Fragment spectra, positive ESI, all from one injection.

{"Title": "F1", "ParentMz": 641.3300, "mzs": [641.330, 571.255, 570.254, 543.262, 542.259, 536.287, 437.223, 409.218, 397.209, 313.071, 290.150, 274.155, 245.127, 155.083, 146.061, 136.075, 129.102, 84.081], "intensities": [100, 16, 36, 27, 59, 12, 30, 11, 33, 33, 40, 45, 29, 14, 44, 15, 50, 11], "annotation": ["precursor", "", "C28H36N5O8+ (C4H9N lost)", "", "C27H36N5O7+ (C5H9NO lost)", "C29H38N5O5+", "C29H29N2O2+", "", "", "", "C15H20N3O3+", "C15H20N3O2+", "C12H15N5O+•", "", "C9H8NO+", "C8H10NO+", "C6H13N2O+", "C5H10N+"]}
-> C32H45N6O8+; most likely C32H44N6O8 as [M+H]+. No structure assigned. (p = 0.89). It comes off at 198 s.

{"Title": "F2", "ParentMz": 459.1833, "mzs": [459.183, 442.240, 416.200, 415.194, 373.191, 296.196, 290.051, 289.053, 287.038, 245.064, 243.051, 223.118, 222.113, 211.132, 203.052, 193.119, 151.040, 86.095], "intensities": [93, 6, 9, 42, 10, 18, 14, 100, 24, 14, 6, 7, 44, 12, 6, 9, 19, 7], "annotation": ["precursor", "", "", "C18H32NaO9+ (CO2 lost)", "", "", "", "C9H14NaO9+", "C9H12NaO9+", "", "", "", "", "", "C6H12NaO6+", "C10H18NaO2+", "", ""]}
-> Best ion formula, uncertain: C19H32NaO11+. (p = 0.51). It comes off at 202 s.

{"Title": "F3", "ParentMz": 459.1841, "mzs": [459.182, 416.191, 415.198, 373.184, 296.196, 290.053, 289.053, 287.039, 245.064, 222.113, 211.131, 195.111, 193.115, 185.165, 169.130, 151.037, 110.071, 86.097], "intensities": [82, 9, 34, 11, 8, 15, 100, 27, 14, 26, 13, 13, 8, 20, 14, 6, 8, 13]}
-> Losses from the precursor: C3H2O3 to 373.184. By mass alone: 86.097 C5H12N+. It comes off at 204 s.

{"Title": "F4", "ParentMz": 337.1056, "mzs": [337.101, 148.046, 147.044, 147.003, 130.053, 119.050, 91.055], "intensities": [3, 9, 100, 2, 3, 15, 16], "annotation": ["precursor", "", "C9H7O2+", "", "", "C8H7O+", "C7H7+"]}
-> [M+Na]+ of C18H18O5; best candidate, uncertain: Diethylene glycol dibenzoate, O=C(OCCOCCOC(=O)c1ccccc1)c1ccccc1. This ion alone may not settle the call. (p = 0.70). It comes off at 206 s.

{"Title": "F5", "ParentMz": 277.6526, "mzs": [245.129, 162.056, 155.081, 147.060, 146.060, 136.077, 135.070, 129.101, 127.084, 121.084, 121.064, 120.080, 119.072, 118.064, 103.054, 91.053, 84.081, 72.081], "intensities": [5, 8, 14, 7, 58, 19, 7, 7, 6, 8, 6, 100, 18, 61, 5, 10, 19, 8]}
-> By mass alone: 72.081 C4H10N+. It comes off at 209 s.

{"Title": "F6", "ParentMz": 565.1556, "mzs": [529.134, 511.124, 493.113, 445.102, 433.093, 427.103, 410.095, 409.092, 397.092, 391.083, 380.087, 379.082, 355.082, 349.069, 337.071, 325.071, 307.061, 295.061], "intensities": [33, 36, 24, 24, 25, 57, 25, 94, 34, 65, 24, 100, 29, 34, 50, 55, 24, 31], "annotation": ["C26H25O12+ (2 H2O lost)", "C26H23O11+ (3 H2O lost)", "C26H21O10+ (H8O4 lost)", "", "C24H17O8+", "C22H19O9+", "", "", "C21H17O8+", "", "", "", "C19H15O7+", "", "C19H13O6+", "C18H13O6+", "C18H11O5+", "C17H11O5+"]}
-> The ion is C26H29O14+. (p = 1.00). It comes off at 213 s.

{"Title": "F7", "ParentMz": 379.1001, "mzs": [379.101, 335.110, 329.071, 328.075, 327.075, 309.064, 294.099, 293.099, 237.027, 227.053, 225.044, 219.016, 207.033, 201.009, 174.966, 170.998, 98.975, 91.054], "intensities": [100, 50, 4, 4, 23, 5, 3, 14, 6, 4, 4, 4, 5, 3, 3, 3, 3, 12], "annotation": ["precursor", "C15H20NaO7+ (CO2 lost)", "", "", "", "", "", "C13H18NaO6+ (C3H2O3 lost)", "", "C8H12NaO6+", "", "", "", "", "", "", "", "C7H7+"]}
-> [M+Na]+ of C16H20O9; a weak lead is O=C(O)CC(=O)OCC1OC(OCc2ccccc2)C(O)C(O)C1O or something close to it. (p = 0.66). It comes off at 215 s.
Structure candidates for C16H20O9 [M+Na]+, most likely first: O=C(O)CC(=O)OCC1OC(OCc2ccccc2)C(O)C(O)C1O 66%; not listed 34%

{"Title": "F8", "ParentMz": 425.1449, "mzs": [405.011, 264.091, 263.091, 245.085, 234.989, 227.068, 216.981, 207.034, 203.034, 191.032, 188.043, 187.039, 147.045, 131.049, 127.039, 120.081, 109.028, 97.028], "intensities": [3, 3, 35, 8, 7, 12, 3, 3, 5, 12, 18, 100, 4, 3, 4, 6, 7, 3], "annotation": ["", "", "C14H15O5+", "", "", "", "", "", "C11H7O4+", "", "", "C11H7O3+", "", "", "", "", "C6H5O2+", ""]}
-> C20H25O10+; most likely C20H24O10 as [M+H]+. No structure assigned. This scan alone may not settle the call. (p = 0.92). It comes off at 219 s.

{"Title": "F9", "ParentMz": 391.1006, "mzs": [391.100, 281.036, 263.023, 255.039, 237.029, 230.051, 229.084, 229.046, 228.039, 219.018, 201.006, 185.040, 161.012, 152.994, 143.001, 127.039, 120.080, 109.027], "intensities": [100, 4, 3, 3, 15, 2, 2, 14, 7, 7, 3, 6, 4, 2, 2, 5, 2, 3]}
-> By mass alone: 127.039 C6H7O3+, 120.080 C8H10N+. It comes off at 222 s.

{"Title": "F10", "ParentMz": 449.1782, "mzs": [449.177, 289.130, 288.129, 287.126, 287.053, 255.122, 237.114, 181.088, 163.076, 136.078, 135.079, 107.087, 86.096], "intensities": [30, 3, 18, 100, 9, 5, 5, 3, 11, 4, 25, 5, 2], "annotation": ["precursor", "", "", "C15H20NaO4+", "C13H12NaO6+", "C13H19O5+", "", "", "C10H11O2+", "", "", "", ""]}
-> C21H30NaO9+; most likely C21H30O9 as [M+Na]+. No structure assigned. (p = 0.89). It comes off at 232 s.

{"Title": "F11", "ParentMz": 545.2230, "mzs": [261.148, 243.138, 231.050, 179.071, 167.071, 157.101, 145.103, 145.049, 135.116, 127.039, 123.044, 121.102, 119.085, 109.064, 109.028, 107.086, 103.041, 99.044], "intensities": [32, 40, 26, 36, 64, 20, 26, 22, 58, 100, 70, 24, 53, 30, 37, 36, 21, 28], "annotation": ["C16H21O3+", "C16H19O2+", "C9H11O7+", "C10H11O3+", "C9H11O3+", "C12H13+", "", "C6H9O4+", "C10H15+", "C6H7O3+", "C7H7O2+", "C9H13+", "C9H11+", "C7H9O+", "C6H5O2+", "C8H11+", "", "C5H7O2+"]}
-> C25H37O13+; most likely C25H36O13 as [M+H]+. No structure assigned. (p = 0.79). It comes off at 254 s.

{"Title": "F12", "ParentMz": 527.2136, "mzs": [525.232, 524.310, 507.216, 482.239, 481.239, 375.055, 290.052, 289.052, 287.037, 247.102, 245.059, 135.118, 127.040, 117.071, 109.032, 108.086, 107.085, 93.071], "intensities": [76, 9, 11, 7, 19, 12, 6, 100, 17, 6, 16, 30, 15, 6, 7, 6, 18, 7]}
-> Best ion formula, uncertain: C25H35O12+. This scan alone may not settle the call. It comes off at 255 s.

{"Title": "F13", "ParentMz": 311.0810, "mzs": [311.081, 245.103, 230.080, 218.024, 173.058, 157.079, 157.013, 156.077, 156.012, 155.069, 154.061, 141.054, 127.050, 125.059, 110.060, 109.048, 108.045, 92.050], "intensities": [20, 13, 5, 7, 8, 7, 3, 100, 44, 9, 11, 5, 5, 3, 5, 3, 40, 21], "annotation": ["precursor", "C12H13N4O2+ (H2O2S lost)", "", "C6H8N3O4S+ from *S(=O)(=O)Nc1cc(OC)nc(OC)n1", "", "", "", "C6H10N3O2+ from *Nc1cc(OC)nc(OC)n1", "C6H6NO2S+ from *S(=O)(=O)c1ccc(N)cc1", "", "C6H8N3O2+ from *Nc1cc(OC)nc(OC)n1", "", "C5H7N2O2+", "", "C6H8NO+", "", "C6H6NO+", "C6H6N+ from *c1ccc(N)cc1"]}
-> Likely Sulfadimethoxine, COc1cc(NS(=O)(=O)c2ccc(N)cc2)nc(OC)n1 (C12H14N4O4S, [M+H]+). (p = 0.79). It comes off at 264 s.
Structure candidates for C12H14N4O4S [M+H]+, most likely first: Sulfadimethoxine, COc1cc(NS(=O)(=O)c2ccc(N)cc2)nc(OC)n1 79%; sulphamoprine, COc1cc(OC)nc(NS(=O)(=O)c2ccc(N)cc2)n1 9%; Sulfadoxine, COc1ncnc(NS(=O)(=O)c2ccc(N)cc2)c1OC 5%; not listed 7%

{"Title": "F14", "ParentMz": 509.1653, "mzs": [262.117, 261.113, 243.102, 225.095, 197.095, 169.102, 159.082, 139.040, 131.084, 129.071, 127.037, 118.074, 117.070, 115.053, 91.054], "intensities": [2, 10, 12, 3, 2, 2, 3, 7, 2, 3, 3, 8, 100, 12, 4], "annotation": ["", "C15H17O4+", "C15H15O3+", "", "", "", "", "C7H7O3+", "", "", "", "", "C9H9+", "", "C7H7+"]}
-> Best ion formula, uncertain: C24H29O12+. (p = 0.65). It comes off at 277 s.

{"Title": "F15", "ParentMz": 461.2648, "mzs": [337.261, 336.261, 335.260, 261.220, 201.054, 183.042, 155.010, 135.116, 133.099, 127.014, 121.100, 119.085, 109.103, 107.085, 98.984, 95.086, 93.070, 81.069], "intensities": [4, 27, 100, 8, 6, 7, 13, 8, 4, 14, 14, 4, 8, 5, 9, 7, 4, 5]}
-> C23H42O7P+; most likely C23H41O7P as [M+H]+. No structure assigned. It comes off at 424 s.

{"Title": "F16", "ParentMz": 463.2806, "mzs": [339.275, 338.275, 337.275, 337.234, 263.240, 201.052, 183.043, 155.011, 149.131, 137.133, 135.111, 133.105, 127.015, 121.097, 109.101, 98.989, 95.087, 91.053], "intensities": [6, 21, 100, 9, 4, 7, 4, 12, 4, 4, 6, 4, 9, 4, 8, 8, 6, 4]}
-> The ion is C23H44O7P+. This ion alone may not settle the call. It comes off at 446 s.

{"Title": "F17", "ParentMz": 485.2647, "mzs": [485.265, 339.284, 338.278, 337.272, 148.997, 135.118, 109.100], "intensities": [40, 10, 13, 64, 100, 5, 5], "annotation": ["precursor", "", "", "", "C2H7NaO4P+", "C10H15+", "C8H13+"]}
-> [M+Na]+ of C23H43O7P; a weak lead is CCCCCC=CCC=CCCCCCCCC(=O)OCC(O)COP(=O)(O)OCC or something close to it. Likely class: Glycerophospholipids. (p = 0.52). It comes off at 447 s.
Structure candidates for C23H43O7P [M+Na]+, most likely first: CCCCCC=CCC=CCCCCCCCC(=O)OCC(O)COP(=O)(O)OCC 35%; CCCCCC=CCC=CCCCCCCCC(=O)OCC(O)COP(=O)(OC)OC (in silico) 7%; not listed 58%

{"Title": "F18", "ParentMz": 439.2826, "mzs": [315.281, 314.277, 313.274, 257.246, 239.234, 201.053, 183.042, 155.010, 127.016, 109.102, 98.984, 95.087], "intensities": [2, 24, 100, 3, 3, 8, 42, 36, 21, 3, 22, 2], "annotation": ["", "", "C19H37O3+", "", "", "", "C5H12O5P+", "C3H8O5P+", "C2H8O4P+", "", "H4O4P+", ""]}
-> [M+H]+ of C21H43O7P; a weak lead is CCCCCCCCCCCCCCCC(=O)OCC(O)COP(=O)(O)OCC or something close to it. (p = 0.69). It comes off at 471 s.
Structure candidates for C21H43O7P [M+H]+, most likely first: CCCCCCCCCCCCCCCC(=O)OCC(O)COP(=O)(O)OCC 69%; CCCCCCCCCCCCCCCC(=O)OCC(O)COP(=O)(OC)OC 7%; not listed 24%

{"Title": "F19", "ParentMz": 461.2644, "mzs": [461.263, 443.258, 415.224, 354.270, 353.260, 337.276, 314.278, 313.275, 223.033, 148.998], "intensities": [100, 5, 6, 4, 6, 6, 7, 28, 7, 28], "annotation": ["precursor", "", "", "", "", "", "", "C19H37O3+", "", "C2H7NaO4P+"]}
-> C21H43NaO7P+; most likely C21H43O7P as [M+Na]+. No structure assigned. Likely class: Glycerophospholipids. This scan alone may not settle the call. (p = 0.78). It comes off at 473 s.
Structure candidates for C21H43O7P [M+Na]+, most likely first: CCCCCCCCCCCCCCCC(=O)OCC(O)COP(=O)(O)OCC 20%; CCCCCCCCCCCCCCCC(=O)OCC(O)COP(=O)(OC)OC 19%; not listed 61%

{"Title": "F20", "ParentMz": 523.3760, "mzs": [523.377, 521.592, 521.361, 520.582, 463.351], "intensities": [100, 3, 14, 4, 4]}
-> C32H52NaO4+; most likely C32H52O4 as [M+Na]+. No structure assigned. It comes off at 538 s.

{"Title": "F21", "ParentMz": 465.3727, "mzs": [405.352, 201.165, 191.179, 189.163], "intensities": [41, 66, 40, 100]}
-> The ion is C32H49O2+. It comes off at 555 s.

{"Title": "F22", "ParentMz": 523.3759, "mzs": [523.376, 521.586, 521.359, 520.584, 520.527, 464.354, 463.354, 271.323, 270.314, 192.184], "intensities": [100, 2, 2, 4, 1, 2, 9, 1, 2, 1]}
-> Best ion formula, uncertain: C32H52NaO4+. It comes off at 558 s.

{"Title": "F23", "ParentMz": 697.4803, "mzs": [601.516, 600.510, 599.498, 597.486, 575.499, 574.490, 573.487, 572.475, 571.473, 337.279, 335.258, 313.272, 261.220, 183.040, 155.012, 135.117, 121.102, 109.101], "intensities": [15, 22, 35, 13, 30, 40, 82, 51, 100, 9, 14, 10, 23, 13, 10, 12, 13, 10], "annotation": ["", "C39H68O4+•", "", "C39H65O4+ (H5O4P lost)", "", "", "C37H65O4+", "", "C37H63O4+", "", "C21H35O3+", "", "", "", "", "C10H15+", "C9H13+", "C8H13+"]}
-> [M+H]+ of C39H69O8P; a weak lead is CCC=CCC=CCC=CCCCCCCCC(=O)OC(COC(=O)CCCCCCCC=CCCCCCC)COP(=O)(O)OCC or something close to it. Likely class: Glycerophospholipids. (p = 0.53). It comes off at 563 s.
Structure candidates for C39H69O8P [M+H]+, most likely first: CCC=CCC=CCC=CCCCCCCCC(=O)OC(COC(=O)CCCCCCCC=CCCCCCC)COP(=O)(O)OCC 28%; CCC=CCC=CCC=CCCCCCCCCCC(=O)OC(COC(=O)CCCCCCCC=CCCCC)COP(=O)(O)OCC 6%; CCC=CCC=CCC=CCCCCCCCC(=O)OCC(COP(=O)(O)OCC)OC(=O)CCCCCCCC=CCCCCCC (in silico) 4%; not listed 62%

{"Title": "F24", "ParentMz": 697.4786, "mzs": [602.523, 601.521, 600.507, 599.505, 597.486, 575.501, 574.490, 573.486, 572.475, 571.471, 335.262, 317.245, 261.221, 183.043, 149.131, 135.118, 133.102, 121.101], "intensities": [8, 14, 16, 31, 9, 18, 25, 68, 48, 100, 16, 13, 21, 18, 10, 14, 9, 9], "annotation": ["", "C39H69O4+ (HO4P lost)", "", "C39H67O4+ (H3PO4 lost)", "C39H65O4+ (H5O4P lost)", "C37H67O4+", "", "C37H65O4+", "", "C37H63O4+", "", "", "C18H29O+", "", "", "C10H15+", "C10H13+", "C9H13+"]}
-> [M+H]+ of C39H69O8P; a weak lead is CCC=CCC=CCC=CCCCCCCCC(=O)OC(COC(=O)CCCCCCCC=CCCCCCC)COP(=O)(O)OCC or something close to it. (p = 0.53). It comes off at 565 s.
Structure candidates for C39H69O8P [M+H]+, most likely first: CCC=CCC=CCC=CCCCCCCCC(=O)OC(COC(=O)CCCCCCCC=CCCCCCC)COP(=O)(O)OCC 28%; CCC=CCC=CCC=CCCCCCCCCCC(=O)OC(COC(=O)CCCCCCCC=CCCCC)COP(=O)(O)OCC 6%; CCC=CCC=CCC=CCCCCCCCC(=O)OCC(COP(=O)(O)OCC)OC(=O)CCCCCCCC=CCCCCCC (in silico) 4%; not listed 62%

{"Title": "F25", "ParentMz": 725.5114, "mzs": [725.512, 723.493, 603.533, 602.522, 601.516, 600.505, 599.502, 597.485, 596.466, 341.302, 339.289, 317.247, 261.223, 183.041, 149.132, 148.998, 135.119, 121.100], "intensities": [23, 15, 58, 46, 100, 55, 92, 27, 17, 10, 11, 11, 10, 13, 10, 51, 10, 12], "annotation": ["precursor", "", "C39H71O4+", "", "", "", "C39H67O4+", "", "", "", "C21H39O3+", "C21H33O2+", "", "C5H12O5P+", "C11H17+", "", "", "C9H13+"]}
-> Best ion formula, uncertain: C41H74O8P+. This ion alone may not settle the call. (p = 0.89). It comes off at 568 s.

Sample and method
Source given for the study: food metagenome
MS platform: maXis
Preparation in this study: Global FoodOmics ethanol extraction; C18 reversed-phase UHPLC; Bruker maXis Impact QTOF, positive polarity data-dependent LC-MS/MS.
Run details: method: C18 RP-UHPLC, positive mode, Bruker maXis Impact; extract: ethanol; material: fig; food type: Fig_raw; setting: food
Data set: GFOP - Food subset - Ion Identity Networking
